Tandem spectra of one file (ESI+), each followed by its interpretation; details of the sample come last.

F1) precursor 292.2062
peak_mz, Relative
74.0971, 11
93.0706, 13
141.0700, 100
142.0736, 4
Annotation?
[M+H]+ of C21H25N; probably Terbinafine, CN(CC=CC#CC(C)(C)C)Cc1cccc2ccccc12 or a near isomer. Estimated probability 0.88. Elutes at 11.3 min.
Ranked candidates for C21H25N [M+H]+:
  Terbinafine, CN(CC=CC#CC(C)(C)C)Cc1cccc2ccccc12, p=0.39
  C=CC#CC(CCCC)N(C)Cc1cccc2ccccc12, p=0.04
  CN(CC=CC#CC(C)(C)C)Cc1ccc2ccccc2c1, p=0.04
  other, p=0.53
Peak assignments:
  74.0971 C4H12N+
  93.0706 C7H9+ (C14H17N lost)
  141.0700 C11H9+ (C10H17N lost)

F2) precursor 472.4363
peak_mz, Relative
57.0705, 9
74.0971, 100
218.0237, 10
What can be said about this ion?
Tentative composition C28H58NO4+. Estimated probability 0.58. Elutes at 11.1 min.
Peak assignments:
  57.0705 C4H9+
  74.0971 C4H12N+

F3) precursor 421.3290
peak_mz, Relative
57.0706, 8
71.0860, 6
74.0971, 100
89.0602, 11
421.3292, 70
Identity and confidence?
Low-mass fragments fit 89.0602 C4H9O2+, 71.0860 C5H11+. No confident formula. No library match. Elutes at 11.1 min.

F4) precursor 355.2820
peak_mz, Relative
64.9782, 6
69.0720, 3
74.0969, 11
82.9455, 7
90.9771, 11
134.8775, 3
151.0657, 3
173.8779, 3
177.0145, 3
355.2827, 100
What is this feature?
Reads as siloxane background ion. This scan alone may not settle the call. Estimated probability 0.93. Elutes at 12.8 min.

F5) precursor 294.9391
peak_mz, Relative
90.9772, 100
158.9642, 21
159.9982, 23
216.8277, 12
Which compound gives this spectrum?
Reads as inorganic or metal-containing ion. Estimated probability 0.80. Elutes at 11.7 min.

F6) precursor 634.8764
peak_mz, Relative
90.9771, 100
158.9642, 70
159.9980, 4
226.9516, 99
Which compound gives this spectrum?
Reads as inorganic or metal-containing ion. Estimated probability 0.80. Elutes at 11.7 min.

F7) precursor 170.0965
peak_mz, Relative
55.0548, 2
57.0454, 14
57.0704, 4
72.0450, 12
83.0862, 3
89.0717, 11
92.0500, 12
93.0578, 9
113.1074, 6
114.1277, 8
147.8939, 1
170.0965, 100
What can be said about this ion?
The ion is C12H12N+. Elutes at 11.7 min.

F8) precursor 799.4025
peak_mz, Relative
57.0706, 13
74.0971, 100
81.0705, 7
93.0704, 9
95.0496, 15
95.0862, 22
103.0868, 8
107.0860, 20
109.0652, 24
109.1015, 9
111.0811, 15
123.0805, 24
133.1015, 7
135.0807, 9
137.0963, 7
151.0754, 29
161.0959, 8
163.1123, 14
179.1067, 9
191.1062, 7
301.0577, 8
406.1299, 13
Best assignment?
Tentative composition C42H59N2O13+. Estimated probability 0.61. Elutes at 11.2 min.
Peak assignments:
  57.0706 C4H9+
  74.0971 C4H12N+
  81.0705 C6H9+
  93.0704 C7H9+
  95.0496 C6H7O+
  95.0862 C7H11+
  103.0868 C4H11N2O+
  107.0860 C8H11+
  109.0652 C7H9O+
  109.1015 C8H13+
  111.0811 C7H11O+
  123.0805 C8H11O+
  133.1015 C10H13+
  135.0807 C9H11O+
  137.0963 C9H13O+
  151.0754 C9H11O2+
  161.0959 C11H13O+
  163.1123 C11H15O+
  179.1067 C11H15O2+
  191.1062 C12H15O2+
  406.1299 C23H20NO6+

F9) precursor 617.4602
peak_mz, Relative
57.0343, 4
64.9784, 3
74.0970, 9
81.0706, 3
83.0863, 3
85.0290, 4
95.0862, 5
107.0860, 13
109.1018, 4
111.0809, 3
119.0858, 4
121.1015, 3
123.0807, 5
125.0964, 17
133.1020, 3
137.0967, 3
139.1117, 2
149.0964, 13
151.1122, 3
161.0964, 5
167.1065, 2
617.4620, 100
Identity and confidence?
C32H66NaO9+; most likely C32H66O9 as [M+Na]+. No structure assigned. Likely class: Organooxygen compounds. Another ion of the same compound would help confirm this. Estimated probability 0.89. Elutes at 11.3 min.
Peak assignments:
  57.0343 C3H5O+
  81.0706 C6H9+
  83.0863 C6H11+
  85.0290 C4H5O2+
  95.0862 C7H11+
  107.0860 C8H11+
  109.1018 C8H13+
  111.0809 C7H11O+
  119.0858 C9H11+
  121.1015 C9H13+
  123.0807 C8H11O+
  125.0964 C8H13O+
  133.1020 C10H13+
  137.0967 C9H13O+
  139.1117 C9H15O+
  149.0964 C10H13O+
  151.1122 C10H15O+
  161.0964 C11H13O+
  167.1065 C10H15O2+
  617.4620 C32H66NaO9+ precursor

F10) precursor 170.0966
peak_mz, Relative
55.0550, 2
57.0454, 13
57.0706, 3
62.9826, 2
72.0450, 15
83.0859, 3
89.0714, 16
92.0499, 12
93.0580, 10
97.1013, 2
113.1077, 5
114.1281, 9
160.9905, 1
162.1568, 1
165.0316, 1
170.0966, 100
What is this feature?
The ion is C12H12N+. Elutes at 12.0 min.

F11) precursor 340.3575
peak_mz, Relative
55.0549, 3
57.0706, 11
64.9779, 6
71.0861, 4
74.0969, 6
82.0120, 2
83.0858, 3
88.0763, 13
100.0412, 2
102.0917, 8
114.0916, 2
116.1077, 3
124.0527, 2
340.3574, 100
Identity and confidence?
[M+H]+ of C22H45NO; a weak lead is Docosanamide, CCCCCCCCCCCCCCCCCCCCCC(N)=O or something close to it. Estimated probability 0.58. Elutes at 12.5 min.
Ranked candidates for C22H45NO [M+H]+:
  Docosanamide, CCCCCCCCCCCCCCCCCCCCCC(N)=O, p=0.58
  other, p=0.42
Peak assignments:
  55.0549 C4H7+
  57.0706 C4H9+
  71.0861 C5H11+
  74.0969 C4H12N+
  83.0858 C6H11+
  88.0763 C4H10NO+
  102.0917 C5H12NO+
  114.0916 C6H12NO+
  116.1077 C6H14NO+
  340.3574 C22H46NO+ precursor

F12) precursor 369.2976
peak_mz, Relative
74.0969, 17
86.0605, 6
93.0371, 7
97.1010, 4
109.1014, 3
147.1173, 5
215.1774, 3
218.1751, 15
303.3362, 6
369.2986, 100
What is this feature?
The ion is C20H42NaO4+. Another ion of the same compound would help confirm this. Elutes at 11.0 min.

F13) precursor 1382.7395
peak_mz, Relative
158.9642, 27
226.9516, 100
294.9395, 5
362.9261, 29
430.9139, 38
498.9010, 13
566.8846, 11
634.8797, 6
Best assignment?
Probably not a sample metabolite as such: salt cluster ion, C20O20F30Na11+. Estimated probability 0.69. Elutes at 12.4 min.

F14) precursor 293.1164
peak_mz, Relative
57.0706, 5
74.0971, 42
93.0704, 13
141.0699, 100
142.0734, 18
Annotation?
Low-mass fragments fit 141.0699 C11H9+, 93.0704 C7H9+. No confident formula. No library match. Elutes at 11.2 min.

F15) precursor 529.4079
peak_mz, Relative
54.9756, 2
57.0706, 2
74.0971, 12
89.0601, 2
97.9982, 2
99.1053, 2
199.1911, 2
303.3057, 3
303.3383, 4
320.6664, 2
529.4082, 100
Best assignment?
The ion is C28H58NaO7+. Another ion of the same compound would help confirm this. Elutes at 11.4 min.

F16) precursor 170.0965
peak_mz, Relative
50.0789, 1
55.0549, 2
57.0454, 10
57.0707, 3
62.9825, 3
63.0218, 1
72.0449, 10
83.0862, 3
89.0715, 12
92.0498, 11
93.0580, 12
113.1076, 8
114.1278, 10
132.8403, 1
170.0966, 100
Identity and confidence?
The ion is C12H12N+. Elutes at 12.8 min.

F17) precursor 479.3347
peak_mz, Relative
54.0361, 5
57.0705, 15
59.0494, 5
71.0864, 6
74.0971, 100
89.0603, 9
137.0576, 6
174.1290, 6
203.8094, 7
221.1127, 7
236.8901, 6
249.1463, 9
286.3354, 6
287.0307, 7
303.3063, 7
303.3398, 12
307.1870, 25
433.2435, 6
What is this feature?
Low-mass fragments fit 89.0603 C4H9O2+, 59.0494 C3H7O+. No confident formula. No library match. Elutes at 11.3 min.

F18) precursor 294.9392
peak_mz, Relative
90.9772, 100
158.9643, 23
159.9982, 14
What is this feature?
Reads as inorganic or metal-containing ion. Estimated probability 0.80. Elutes at 12.4 min.

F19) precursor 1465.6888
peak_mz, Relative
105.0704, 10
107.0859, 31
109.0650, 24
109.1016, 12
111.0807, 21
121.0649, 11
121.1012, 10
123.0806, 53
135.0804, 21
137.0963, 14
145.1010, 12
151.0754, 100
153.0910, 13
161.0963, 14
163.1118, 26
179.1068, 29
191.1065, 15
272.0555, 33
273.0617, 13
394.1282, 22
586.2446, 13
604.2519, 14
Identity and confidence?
Low-mass fragments fit 163.1118 C11H15O+, 145.1010 C11H13+, 137.0963 C9H13O+, 135.0804 C9H11O+, 123.0806 C8H11O+, 121.1012 C9H13+, 121.0649 C8H9O+, 111.0807 C7H11O+, 109.1016 C8H13+, 109.0650 C7H9O+, 107.0859 C8H11+, 105.0704 C8H9+. No confident formula. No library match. Elutes at 11.7 min.

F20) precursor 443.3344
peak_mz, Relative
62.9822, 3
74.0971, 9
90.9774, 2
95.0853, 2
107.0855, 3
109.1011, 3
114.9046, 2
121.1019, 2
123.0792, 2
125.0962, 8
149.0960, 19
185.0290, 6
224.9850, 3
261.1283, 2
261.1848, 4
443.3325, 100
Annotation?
Low-mass fragments fit 149.0960 C10H13O+, 125.0962 C8H13O+, 109.1011 C8H13+, 107.0855 C8H11+, 95.0853 C7H11+. No confident formula. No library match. Elutes at 11.5 min.

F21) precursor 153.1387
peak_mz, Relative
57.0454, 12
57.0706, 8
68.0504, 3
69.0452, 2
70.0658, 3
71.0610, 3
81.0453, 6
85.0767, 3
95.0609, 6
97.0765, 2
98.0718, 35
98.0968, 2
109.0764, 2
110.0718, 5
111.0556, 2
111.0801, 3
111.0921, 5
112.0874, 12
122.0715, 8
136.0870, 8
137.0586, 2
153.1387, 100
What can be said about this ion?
The ion is C9H17N2+. This scan alone may not settle the call. Elutes at 11.3 min.

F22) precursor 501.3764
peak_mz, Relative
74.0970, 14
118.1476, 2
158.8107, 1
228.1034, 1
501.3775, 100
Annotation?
The ion is C26H54NaO7+. Another ion of the same compound would help confirm this. Elutes at 11.0 min.

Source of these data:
MS platform: Q Exactive HF
Preparation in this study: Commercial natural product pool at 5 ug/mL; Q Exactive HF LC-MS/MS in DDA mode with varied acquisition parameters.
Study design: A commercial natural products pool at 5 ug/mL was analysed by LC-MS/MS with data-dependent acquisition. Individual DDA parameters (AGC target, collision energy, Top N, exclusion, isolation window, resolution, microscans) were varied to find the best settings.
Dose: 5 ug/mL
Method: DDA, isolation window setting 2
Material: commercial natural products pool
Project: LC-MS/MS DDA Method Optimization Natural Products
